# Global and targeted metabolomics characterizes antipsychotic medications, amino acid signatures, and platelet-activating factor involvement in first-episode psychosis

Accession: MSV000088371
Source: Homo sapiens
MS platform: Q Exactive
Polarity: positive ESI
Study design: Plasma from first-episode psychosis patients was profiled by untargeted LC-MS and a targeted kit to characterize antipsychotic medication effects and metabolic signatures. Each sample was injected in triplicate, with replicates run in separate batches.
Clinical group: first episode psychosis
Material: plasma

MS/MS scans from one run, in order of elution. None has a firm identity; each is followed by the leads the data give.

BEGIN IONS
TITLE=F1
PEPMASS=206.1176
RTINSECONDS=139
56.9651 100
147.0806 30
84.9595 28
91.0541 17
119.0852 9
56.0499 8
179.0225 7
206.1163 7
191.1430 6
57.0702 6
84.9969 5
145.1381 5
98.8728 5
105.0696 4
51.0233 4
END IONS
Composition C12H16NO2+; not identified further. This scan alone may not settle the call. Much of the strong signal is not assigned to this ion.

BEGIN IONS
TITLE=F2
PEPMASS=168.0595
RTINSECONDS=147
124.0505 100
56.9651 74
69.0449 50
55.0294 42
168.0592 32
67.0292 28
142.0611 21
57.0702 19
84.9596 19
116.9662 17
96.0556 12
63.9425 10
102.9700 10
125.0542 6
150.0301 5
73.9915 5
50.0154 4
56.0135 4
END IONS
Ion C6H7N4O2+, likely [M+H]+ of C6H6N4O2; structure open. The selected precursor is its M+1 isotope peak. Estimated probability 0.77.

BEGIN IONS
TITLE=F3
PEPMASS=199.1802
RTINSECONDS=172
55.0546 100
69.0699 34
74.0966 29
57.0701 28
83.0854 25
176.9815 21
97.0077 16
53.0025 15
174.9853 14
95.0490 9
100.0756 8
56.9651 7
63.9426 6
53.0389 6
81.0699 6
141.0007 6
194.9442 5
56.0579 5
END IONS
Ion C11H23N2O+, likely [M+H]+ of C11H22N2O; structure open. Estimated probability 0.86.
Fragment ions: 100.0756 C5H10NO+ loss of C6H13N; 95.0490 C6H7O+ loss of C5H16N2; 83.0854 C6H11+ loss of C5H12N2O; 81.0699 C6H9+ loss of C5H14N2O; 74.0966 C4H12N+ loss of C7H11NO; 69.0699 C5H9+ loss of C6H14N2O; 57.0701 C4H9+ loss of C7H14N2O; 55.0546 C4H7+ loss of C7H16N2O; 53.0389 C4H5+ loss of C7H18N2O; 53.0025 C3HO+ loss of C8H22N2

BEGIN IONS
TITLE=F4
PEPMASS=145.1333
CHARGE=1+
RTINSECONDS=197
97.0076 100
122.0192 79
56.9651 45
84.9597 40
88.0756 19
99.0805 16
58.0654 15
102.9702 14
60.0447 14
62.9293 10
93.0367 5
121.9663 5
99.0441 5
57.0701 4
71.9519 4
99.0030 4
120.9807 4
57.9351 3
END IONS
Composition C7H17N2O+; not identified further. Another ion of the same compound would help confirm this. Much of the strong signal is not assigned to this ion.

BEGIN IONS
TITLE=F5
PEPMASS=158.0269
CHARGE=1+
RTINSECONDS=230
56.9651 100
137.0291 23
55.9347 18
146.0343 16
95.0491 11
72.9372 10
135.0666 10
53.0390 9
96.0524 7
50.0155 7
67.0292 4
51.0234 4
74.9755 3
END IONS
Composition C6H8NO2S+; not identified further. This scan alone may not settle the call. Much of the strong signal is not assigned to this ion.

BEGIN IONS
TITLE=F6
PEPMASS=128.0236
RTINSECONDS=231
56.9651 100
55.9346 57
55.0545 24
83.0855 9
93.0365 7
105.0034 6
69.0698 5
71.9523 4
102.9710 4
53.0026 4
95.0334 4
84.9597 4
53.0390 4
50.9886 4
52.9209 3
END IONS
Likely inorganic or metal-containing ion. This scan alone may not settle the call. Estimated probability 0.78.

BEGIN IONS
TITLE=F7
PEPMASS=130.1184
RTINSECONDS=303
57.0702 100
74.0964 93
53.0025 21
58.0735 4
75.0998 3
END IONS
Not annotated.

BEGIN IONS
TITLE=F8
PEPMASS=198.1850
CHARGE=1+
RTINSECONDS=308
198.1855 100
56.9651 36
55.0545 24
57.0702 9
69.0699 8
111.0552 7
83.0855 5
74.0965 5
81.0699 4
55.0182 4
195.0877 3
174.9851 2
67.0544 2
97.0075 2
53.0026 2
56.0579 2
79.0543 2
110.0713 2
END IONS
Ion C12H24NO+, likely [M+H]+ of C12H23NO; structure open. Estimated probability 0.92.
Ranked candidates: Azacyclotridecan-2-one, O=C1CCCCCCCCCCCN1 as [M+H]+: 6%; 12-Aminododecanoic acid, NCCCCCCCCCCCC(=O)O as [M+H-H2O]+: 4%; none of these: 90%
Fragment ions: 198.1855 C12H24NO+ precursor; 83.0855 C6H11+ loss of C6H13NO; 81.0699 C6H9+ loss of C6H15NO; 79.0543 C6H7+ loss of C6H17NO; 74.0965 C4H12N+ loss of C8H12O; 69.0699 C5H9+ loss of C7H15NO; 67.0544 C5H7+ loss of C7H17NO; 57.0702 C4H9+ loss of C8H15NO; 55.0545 C4H7+ loss of C8H17NO; 55.0182 C3H3O+ loss of C9H21N; 53.0026 C3HO+ loss of C9H23N

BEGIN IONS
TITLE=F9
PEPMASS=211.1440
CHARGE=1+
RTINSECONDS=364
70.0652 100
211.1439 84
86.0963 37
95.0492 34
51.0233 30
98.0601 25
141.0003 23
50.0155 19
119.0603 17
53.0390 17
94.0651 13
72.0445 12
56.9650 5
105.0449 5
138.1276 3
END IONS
Tentatively Cyclo(proline-leucine), CC(C)CC1NC(=O)C2CCCN2C1=O or a related isomer (C11H18N2O2, [M+H]+). Estimated probability 0.69.
Ranked candidates for C11H18N2O2 [M+H]+: Cyclo(proline-leucine), CC(C)CC1NC(=O)C2CCCN2C1=O: 69%; none of these: 31%
Fragment ions: 211.1439 C11H19N2O2+ precursor; 105.0449 C6H5N2+ loss of C5H14O2; 98.0601 C5H8NO+ loss of C6H11NO; 95.0492 C6H7O+ loss of C5H12N2O; 94.0651 C6H8N+ loss of C5H11NO2; 86.0963 C5H12N+ loss of C6H7NO2; 72.0445 C3H6NO+ loss of C8H13NO; 70.0652 C4H8N+ loss of C7H11NO2; 53.0390 C4H5+ loss of C7H14N2O2; 51.0233 C4H3+ loss of C7H16N2O2; 50.0155 C4H2+•

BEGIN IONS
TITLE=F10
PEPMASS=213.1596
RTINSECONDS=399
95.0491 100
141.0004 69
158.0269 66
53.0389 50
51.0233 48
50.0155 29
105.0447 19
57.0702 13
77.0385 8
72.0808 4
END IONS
Ion formula probably C11H21N2O2+. Estimated probability 0.60.
Fragment ions: 105.0447 C6H5N2+ loss of C5H16O2; 95.0491 C6H7O+ loss of C5H14N2O; 77.0385 C6H5+ loss of C5H16N2O2; 72.0808 C4H10N+ loss of C7H11NO2; 57.0702 C4H9+ loss of C7H12N2O2; 53.0389 C4H5+ loss of C7H16N2O2; 51.0233 C4H3+ loss of C7H18N2O2; 50.0155 C4H2+•

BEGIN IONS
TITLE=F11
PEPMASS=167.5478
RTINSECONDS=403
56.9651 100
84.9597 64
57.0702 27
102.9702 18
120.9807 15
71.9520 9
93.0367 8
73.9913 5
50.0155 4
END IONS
Likely inorganic or metal-containing ion. Estimated probability 0.80.

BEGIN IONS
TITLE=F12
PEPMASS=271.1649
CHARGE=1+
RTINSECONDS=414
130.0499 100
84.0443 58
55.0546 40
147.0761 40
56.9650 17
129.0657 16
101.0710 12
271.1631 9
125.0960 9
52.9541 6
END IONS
Ion C13H23N2O4+, likely [M+H]+ of C13H22N2O4; structure open. Estimated probability 0.90.
Fragment ions: 271.1631 C13H23N2O4+ precursor; 147.0761 C5H11N2O3+ loss of C8H12O; 130.0499 C5H8NO3+ loss of C8H15NO; 129.0657 C5H9N2O2+ loss of C8H14O2; 125.0960 C8H13O+ loss of C5H10N2O3; 101.0710 C4H9N2O+ loss of C9H14O3; 84.0443 C4H6NO+ loss of C9H17NO3; 55.0546 C4H7+

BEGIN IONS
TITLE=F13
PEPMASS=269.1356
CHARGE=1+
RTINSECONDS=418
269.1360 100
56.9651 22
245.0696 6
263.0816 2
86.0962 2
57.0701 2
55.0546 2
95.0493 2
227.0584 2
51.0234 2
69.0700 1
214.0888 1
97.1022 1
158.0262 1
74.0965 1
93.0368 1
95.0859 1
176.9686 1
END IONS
Low-mass fragments fit 95.0859 C7H11+, 86.0962 C5H12N+, 74.0965 C4H12N+, 69.0700 C5H9+, 57.0701 C4H9+, 55.0546 C4H7+, 51.0234 C4H3+.

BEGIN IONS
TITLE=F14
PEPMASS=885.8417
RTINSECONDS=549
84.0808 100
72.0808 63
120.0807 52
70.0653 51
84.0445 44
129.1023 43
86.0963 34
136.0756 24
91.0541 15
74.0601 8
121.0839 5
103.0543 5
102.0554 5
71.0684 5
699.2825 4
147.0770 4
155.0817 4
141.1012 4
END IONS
Low-mass fragments fit 136.0756 C8H10NO+, 129.1023 C6H13N2O+, 120.0807 C8H10N+, 103.0543 C8H7+, 91.0541 C7H7+, 86.0963 C5H12N+, 84.0808 C5H10N+, 84.0445 C4H6NO+, 74.0601 C3H8NO+, 72.0808 C4H10N+, 70.0653 C4H8N+.

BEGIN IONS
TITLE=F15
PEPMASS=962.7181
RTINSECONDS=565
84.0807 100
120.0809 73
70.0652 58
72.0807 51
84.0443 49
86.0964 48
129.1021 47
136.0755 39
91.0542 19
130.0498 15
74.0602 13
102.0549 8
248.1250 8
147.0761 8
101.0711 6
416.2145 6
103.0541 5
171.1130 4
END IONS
Low-mass fragments fit 147.0761 C5H11N2O3+, 136.0755 C8H10NO+, 130.0498 C5H8NO3+, 129.1021 C6H13N2O+, 120.0809 C8H10N+, 103.0541 C8H7+, 102.0549 C4H8NO2+, 101.0711 C4H9N2O+, 91.0542 C7H7+, 86.0964 C5H12N+, 84.0807 C5H10N+, 84.0443 C4H6NO+, 74.0602 C3H8NO+, 72.0807 C4H10N+, 70.0652 C4H8N+.

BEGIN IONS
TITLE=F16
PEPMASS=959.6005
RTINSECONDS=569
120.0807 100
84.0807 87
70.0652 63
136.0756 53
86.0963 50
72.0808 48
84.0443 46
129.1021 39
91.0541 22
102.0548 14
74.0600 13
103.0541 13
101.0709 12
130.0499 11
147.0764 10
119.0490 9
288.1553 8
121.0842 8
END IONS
Low-mass fragments fit 147.0764 C5H11N2O3+, 136.0756 C8H10NO+, 130.0499 C5H8NO3+, 129.1021 C6H13N2O+, 120.0807 C8H10N+, 103.0541 C8H7+, 102.0548 C4H8NO2+, 101.0709 C4H9N2O+, 91.0541 C7H7+, 86.0963 C5H12N+, 84.0807 C5H10N+, 84.0443 C4H6NO+, 74.0600 C3H8NO+, 72.0808 C4H10N+, 70.0652 C4H8N+.

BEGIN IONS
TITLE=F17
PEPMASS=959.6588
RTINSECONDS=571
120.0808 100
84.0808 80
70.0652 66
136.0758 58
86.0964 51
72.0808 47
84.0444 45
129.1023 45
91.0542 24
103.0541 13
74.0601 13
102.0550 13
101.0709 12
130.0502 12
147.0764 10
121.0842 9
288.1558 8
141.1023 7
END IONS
Low-mass fragments fit 147.0764 C5H11N2O3+, 141.1023 C7H13N2O+, 136.0758 C8H10NO+, 130.0502 C5H8NO3+, 129.1023 C6H13N2O+, 120.0808 C8H10N+, 103.0541 C8H7+, 102.0550 C4H8NO2+, 101.0709 C4H9N2O+, 91.0542 C7H7+, 86.0964 C5H12N+, 84.0808 C5H10N+, 84.0444 C4H6NO+, 74.0601 C3H8NO+, 72.0808 C4H10N+, 70.0652 C4H8N+.

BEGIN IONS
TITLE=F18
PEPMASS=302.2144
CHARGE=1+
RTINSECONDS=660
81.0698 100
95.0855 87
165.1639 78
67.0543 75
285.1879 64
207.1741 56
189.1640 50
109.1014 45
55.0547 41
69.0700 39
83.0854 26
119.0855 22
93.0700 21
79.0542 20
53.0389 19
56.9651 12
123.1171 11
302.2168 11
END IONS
Ion formula probably C16H32NO2S+. Estimated probability 0.81.
Fragment ions: 302.2168 C16H32NO2S+ precursor; 285.1879 C16H29O2S+ loss of NH3; 207.1741 C14H23O+ loss of C2H9NOS; 189.1640 C14H21+ loss of C2H11NO2S; 165.1639 C12H21+ loss of C4H11NO2S; 123.1171 C9H15+ loss of C7H17NO2S; 119.0855 C9H11+ loss of C7H21NO2S; 109.1014 C8H13+ loss of C8H19NO2S; 95.0855 C7H11+; 93.0700 C7H9+; 83.0854 C6H11+; 81.0698 C6H9+; 79.0542 C6H7+; 69.0700 C5H9+; 67.0543 C5H7+; 55.0547 C4H7+; 53.0389 C4H5+

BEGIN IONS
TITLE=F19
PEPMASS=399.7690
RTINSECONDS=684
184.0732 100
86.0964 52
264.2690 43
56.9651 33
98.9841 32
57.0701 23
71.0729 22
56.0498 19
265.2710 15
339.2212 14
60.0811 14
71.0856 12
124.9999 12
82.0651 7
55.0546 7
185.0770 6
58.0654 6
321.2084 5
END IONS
Low-mass fragments fit 86.0964 C5H12N+, 82.0651 C5H8N+, 71.0856 C5H11+, 60.0811 C3H10N+, 58.0654 C3H8N+, 57.0701 C4H9+, 56.0498 C3H6N+, 55.0546 C4H7+.

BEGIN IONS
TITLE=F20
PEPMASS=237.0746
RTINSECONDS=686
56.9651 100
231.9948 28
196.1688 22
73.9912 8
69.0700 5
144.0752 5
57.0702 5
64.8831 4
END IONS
Low-mass fragments fit 69.0700 C5H9+, 57.0702 C4H9+.

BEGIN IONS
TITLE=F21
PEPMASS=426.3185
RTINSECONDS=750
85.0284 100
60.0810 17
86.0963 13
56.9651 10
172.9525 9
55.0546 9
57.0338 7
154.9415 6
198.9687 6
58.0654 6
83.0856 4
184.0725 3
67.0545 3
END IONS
Low-mass fragments fit 86.0963 C5H12N+, 85.0284 C4H5O2+, 60.0810 C3H10N+, 58.0654 C3H8N+, 57.0338 C3H5O+, 55.0546 C4H7+.

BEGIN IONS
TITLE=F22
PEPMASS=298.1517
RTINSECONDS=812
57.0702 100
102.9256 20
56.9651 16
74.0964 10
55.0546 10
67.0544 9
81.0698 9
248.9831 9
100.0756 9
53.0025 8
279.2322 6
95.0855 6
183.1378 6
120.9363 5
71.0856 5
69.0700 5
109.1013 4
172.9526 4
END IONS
Low-mass fragments fit 100.0756 C5H10NO+, 95.0855 C7H11+, 81.0698 C6H9+, 74.0964 C4H12N+, 67.0544 C5H7+, 57.0702 C4H9+, 55.0546 C4H7+.

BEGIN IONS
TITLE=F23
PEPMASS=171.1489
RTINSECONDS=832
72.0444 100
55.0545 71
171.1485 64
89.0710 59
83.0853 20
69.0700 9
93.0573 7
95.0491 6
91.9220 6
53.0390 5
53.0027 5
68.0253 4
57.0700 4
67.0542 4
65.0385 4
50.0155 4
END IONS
Ion C9H19N2O+, likely [M+H]+ of C9H18N2O; structure open. Estimated probability 0.90.
Ranked candidates for C9H18N2O [M+H]+: 3-Cyclohexyl-1,1-dimethylurea, CN(C)C(=O)NC1CCCCC1: 30%; none of these: 70%
Fragment ions: 171.1485 C9H19N2O+ precursor; 89.0710 C3H9N2O+ loss of C6H10; 83.0853 C6H11+ loss of C3H8N2O; 72.0444 C3H6NO+ loss of C6H13N; 69.0700 C5H9+ loss of C4H10N2O; 55.0545 C4H7+ loss of C5H12N2O; 53.0390 C4H5+ loss of C5H14N2O; 53.0027 C3HO+ loss of C6H18N2

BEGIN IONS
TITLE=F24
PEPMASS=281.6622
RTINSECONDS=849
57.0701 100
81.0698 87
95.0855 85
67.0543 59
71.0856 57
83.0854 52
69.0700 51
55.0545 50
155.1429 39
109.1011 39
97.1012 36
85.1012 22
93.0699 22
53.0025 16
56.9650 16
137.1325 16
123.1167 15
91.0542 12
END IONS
Low-mass fragments fit 81.0698 C6H9+, 71.0856 C5H11+, 69.0700 C5H9+, 67.0543 C5H7+, 57.0701 C4H9+, 55.0545 C4H7+.

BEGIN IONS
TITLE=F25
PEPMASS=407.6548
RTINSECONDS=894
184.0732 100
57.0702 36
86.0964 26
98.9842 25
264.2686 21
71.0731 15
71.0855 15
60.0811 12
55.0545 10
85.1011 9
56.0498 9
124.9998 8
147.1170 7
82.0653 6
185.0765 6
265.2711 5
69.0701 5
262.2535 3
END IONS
Low-mass fragments fit 147.1170 C11H15+, 86.0964 C5H12N+, 85.1011 C6H13+, 82.0653 C5H8N+, 71.0855 C5H11+, 60.0811 C3H10N+, 57.0702 C4H9+, 56.0498 C3H6N+, 55.0545 C4H7+.

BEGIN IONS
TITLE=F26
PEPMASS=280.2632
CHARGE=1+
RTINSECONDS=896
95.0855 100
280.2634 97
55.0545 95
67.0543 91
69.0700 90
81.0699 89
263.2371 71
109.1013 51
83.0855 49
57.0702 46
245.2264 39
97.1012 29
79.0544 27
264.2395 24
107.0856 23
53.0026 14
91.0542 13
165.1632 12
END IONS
Composition C18H34NO+; not identified further. Likely class: Fatty Acyls. Estimated probability 1.00.
Fragment ions: 280.2634 C18H34NO+ precursor; 263.2371 C18H31O+ loss of NH3; 245.2264 C18H29+ loss of H2O + NH3; 165.1632 C12H21+ loss of C6H13NO; 109.1013 C8H13+ loss of C10H21NO; 107.0856 C8H11+ loss of C10H23NO; 97.1012 C7H13+ loss of C11H21NO; 95.0855 C7H11+ loss of C11H23NO; 91.0542 C7H7+ loss of C11H27NO; 83.0855 C6H11+ loss of C12H23NO; 81.0699 C6H9+ loss of C12H25NO; 79.0544 C6H7+; 69.0700 C5H9+; 67.0543 C5H7+; 57.0702 C4H9+; 55.0545 C4H7+; 53.0026 C3HO+
